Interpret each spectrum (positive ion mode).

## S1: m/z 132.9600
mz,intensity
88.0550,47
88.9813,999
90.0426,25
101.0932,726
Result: Reads as inorganic or metal-containing ion. A better scan would help confirm this. Estimated probability 0.78. Retention 11.3 min.

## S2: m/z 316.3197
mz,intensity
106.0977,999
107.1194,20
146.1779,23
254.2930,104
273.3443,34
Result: Best ion formula, uncertain: C19H42NO2+. A better scan would help confirm this. Retention 11.3 min.

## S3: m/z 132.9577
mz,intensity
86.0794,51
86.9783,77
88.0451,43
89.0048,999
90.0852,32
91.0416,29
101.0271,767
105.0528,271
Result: Reads as inorganic or metal-containing ion. A better scan would help confirm this. Estimated probability 0.75. Retention 11.4 min.

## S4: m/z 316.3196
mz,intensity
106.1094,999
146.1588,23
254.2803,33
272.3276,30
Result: Best ion formula, uncertain: C19H42NO2+. A better scan would help confirm this. Much of the strong signal is not assigned to this ion. Retention 11.3 min.

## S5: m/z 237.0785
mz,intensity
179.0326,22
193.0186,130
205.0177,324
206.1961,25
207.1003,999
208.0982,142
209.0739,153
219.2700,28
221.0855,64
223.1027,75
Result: Reads as siloxane background ion. A better scan would help confirm this. Estimated probability 0.93. Retention 11.4 min.

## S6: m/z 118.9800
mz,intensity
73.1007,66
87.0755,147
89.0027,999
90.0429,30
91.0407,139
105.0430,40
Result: Reads as inorganic or metal-containing ion. A better scan would help confirm this. Estimated probability 0.78. Retention 11.4 min.

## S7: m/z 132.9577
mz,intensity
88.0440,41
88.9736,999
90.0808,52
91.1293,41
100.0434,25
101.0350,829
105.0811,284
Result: Reads as inorganic or metal-containing ion. A better scan would help confirm this. Estimated probability 0.74. Retention 11.4 min.

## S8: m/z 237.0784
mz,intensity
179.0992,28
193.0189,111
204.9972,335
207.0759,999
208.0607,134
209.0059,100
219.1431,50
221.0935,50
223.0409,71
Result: Reads as siloxane background ion. A better scan would help confirm this. Estimated probability 0.93. Retention 11.3 min.

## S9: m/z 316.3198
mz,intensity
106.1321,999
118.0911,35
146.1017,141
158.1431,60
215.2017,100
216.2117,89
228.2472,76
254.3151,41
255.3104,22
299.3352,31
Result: Best ion formula, uncertain: C19H42NO2+. A better scan would help confirm this. Much of the strong signal is not assigned to this ion. Retention 11.2 min.

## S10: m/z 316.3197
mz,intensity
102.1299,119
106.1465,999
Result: Best ion formula, uncertain: C19H42NO2+. A better scan would help confirm this. Much of the strong signal is not assigned to this ion. Retention 11.3 min.

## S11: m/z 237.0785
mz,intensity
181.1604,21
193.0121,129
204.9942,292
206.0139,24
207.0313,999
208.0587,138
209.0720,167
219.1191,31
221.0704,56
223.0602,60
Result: Reads as siloxane background ion. A better scan would help confirm this. Estimated probability 0.93. Retention 11.4 min.

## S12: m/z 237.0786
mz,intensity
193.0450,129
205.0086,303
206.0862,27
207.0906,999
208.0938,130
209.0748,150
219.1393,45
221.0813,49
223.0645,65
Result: Reads as siloxane background ion. A better scan would help confirm this. Estimated probability 0.93. Retention 11.3 min.

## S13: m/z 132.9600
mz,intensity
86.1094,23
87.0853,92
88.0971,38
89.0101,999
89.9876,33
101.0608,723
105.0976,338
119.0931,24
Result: Reads as inorganic or metal-containing ion. A better scan would help confirm this. Estimated probability 0.78. Retention 11.3 min.

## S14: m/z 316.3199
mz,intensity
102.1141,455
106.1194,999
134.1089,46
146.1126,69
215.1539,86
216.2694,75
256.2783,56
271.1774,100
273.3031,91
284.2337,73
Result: Best ion formula, uncertain: C19H42NO2+. A better scan would help confirm this. Much of the strong signal is not assigned to this ion. Retention 11.4 min.

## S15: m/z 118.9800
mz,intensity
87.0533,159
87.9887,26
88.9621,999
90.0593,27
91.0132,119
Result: Reads as inorganic or metal-containing ion. A better scan would help confirm this. Estimated probability 0.78. Retention 11.4 min.

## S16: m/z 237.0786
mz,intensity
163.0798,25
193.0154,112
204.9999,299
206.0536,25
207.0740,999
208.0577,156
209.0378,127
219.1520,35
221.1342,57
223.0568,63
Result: Reads as siloxane background ion. A better scan would help confirm this. Estimated probability 0.93. Retention 11.4 min.

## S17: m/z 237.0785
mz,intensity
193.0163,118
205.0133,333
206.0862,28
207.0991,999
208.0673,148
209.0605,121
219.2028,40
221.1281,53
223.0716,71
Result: Reads as siloxane background ion. A better scan would help confirm this. Estimated probability 0.93. Retention 11.3 min.

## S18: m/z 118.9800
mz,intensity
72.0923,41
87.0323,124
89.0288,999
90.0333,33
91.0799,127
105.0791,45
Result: Reads as inorganic or metal-containing ion. A better scan would help confirm this. Estimated probability 0.78. Retention 11.4 min.

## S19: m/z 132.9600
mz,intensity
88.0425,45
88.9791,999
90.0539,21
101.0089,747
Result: Reads as inorganic or metal-containing ion. A better scan would help confirm this. Estimated probability 0.78. Retention 11.4 min.

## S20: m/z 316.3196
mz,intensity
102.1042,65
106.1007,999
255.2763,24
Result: Best ion formula, uncertain: C19H42NO2+. A better scan would help confirm this. Much of the strong signal is not assigned to this ion. Retention 11.3 min.

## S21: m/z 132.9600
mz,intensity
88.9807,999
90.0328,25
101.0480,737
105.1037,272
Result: Reads as inorganic or metal-containing ion. A better scan would help confirm this. Estimated probability 0.78. Retention 11.3 min.

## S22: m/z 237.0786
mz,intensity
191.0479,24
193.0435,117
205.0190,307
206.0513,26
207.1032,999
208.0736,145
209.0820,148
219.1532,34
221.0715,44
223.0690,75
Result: Reads as siloxane background ion. A better scan would help confirm this. Estimated probability 0.93. Retention 11.4 min.

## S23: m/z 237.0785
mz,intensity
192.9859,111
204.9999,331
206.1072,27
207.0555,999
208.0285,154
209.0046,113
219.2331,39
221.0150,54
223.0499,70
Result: Reads as siloxane background ion. A better scan would help confirm this. Estimated probability 0.93. Retention 11.3 min.

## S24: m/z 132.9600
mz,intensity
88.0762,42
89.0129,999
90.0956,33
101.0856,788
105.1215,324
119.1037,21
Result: Reads as inorganic or metal-containing ion. A better scan would help confirm this. Estimated probability 0.78. Retention 11.3 min.

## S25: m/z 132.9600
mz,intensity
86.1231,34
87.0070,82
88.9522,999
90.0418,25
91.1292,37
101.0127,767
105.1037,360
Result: Reads as inorganic or metal-containing ion. A better scan would help confirm this. Estimated probability 0.78. Retention 11.3 min.

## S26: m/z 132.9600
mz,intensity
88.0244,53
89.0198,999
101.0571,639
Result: Reads as inorganic or metal-containing ion. A better scan would help confirm this. Estimated probability 0.78. Retention 11.3 min.

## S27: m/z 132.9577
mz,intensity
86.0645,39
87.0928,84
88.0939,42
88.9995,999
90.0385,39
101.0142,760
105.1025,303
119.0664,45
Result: Reads as inorganic or metal-containing ion. A better scan would help confirm this. Estimated probability 0.77. Retention 11.4 min.

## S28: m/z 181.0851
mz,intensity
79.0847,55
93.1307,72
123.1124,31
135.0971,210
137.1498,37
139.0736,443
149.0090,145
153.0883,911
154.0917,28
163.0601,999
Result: Best ion formula, uncertain: C10H13O3+. A better scan would help confirm this. Much of the strong signal is not assigned to this ion. Retention 11.2 min.

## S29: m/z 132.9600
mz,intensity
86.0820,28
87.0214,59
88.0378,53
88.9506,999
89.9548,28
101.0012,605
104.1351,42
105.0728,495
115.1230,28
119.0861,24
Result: Reads as inorganic or metal-containing ion. A better scan would help confirm this. Estimated probability 0.78. Retention 11.2 min.

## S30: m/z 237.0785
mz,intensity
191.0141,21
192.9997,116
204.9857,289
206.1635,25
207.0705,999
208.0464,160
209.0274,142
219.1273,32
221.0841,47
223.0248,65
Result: Reads as siloxane background ion. A better scan would help confirm this. Estimated probability 0.93. Retention 11.4 min.

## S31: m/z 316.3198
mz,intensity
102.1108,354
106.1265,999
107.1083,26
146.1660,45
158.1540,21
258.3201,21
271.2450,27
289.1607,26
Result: Best ion formula, uncertain: C19H42NO2+. A better scan would help confirm this. Much of the strong signal is not assigned to this ion. Retention 11.4 min.

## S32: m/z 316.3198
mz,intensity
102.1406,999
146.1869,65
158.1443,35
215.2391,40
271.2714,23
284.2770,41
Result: Best ion formula, uncertain: C19H42NO2+. A better scan would help confirm this. Much of the strong signal is not assigned to this ion. Retention 11.3 min.

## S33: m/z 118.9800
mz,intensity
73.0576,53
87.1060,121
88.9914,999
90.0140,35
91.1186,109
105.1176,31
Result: Reads as inorganic or metal-containing ion. A better scan would help confirm this. Estimated probability 0.78. Retention 11.3 min.

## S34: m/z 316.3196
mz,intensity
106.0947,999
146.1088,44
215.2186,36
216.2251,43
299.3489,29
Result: Best ion formula, uncertain: C19H42NO2+. A better scan would help confirm this. Much of the strong signal is not assigned to this ion. Retention 11.3 min.

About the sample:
Organism or sample type: Homo sapiens
Acquired on: LTQ Orbitrap Velos (Thermo Scientific)
Material: maternal plasma
Project: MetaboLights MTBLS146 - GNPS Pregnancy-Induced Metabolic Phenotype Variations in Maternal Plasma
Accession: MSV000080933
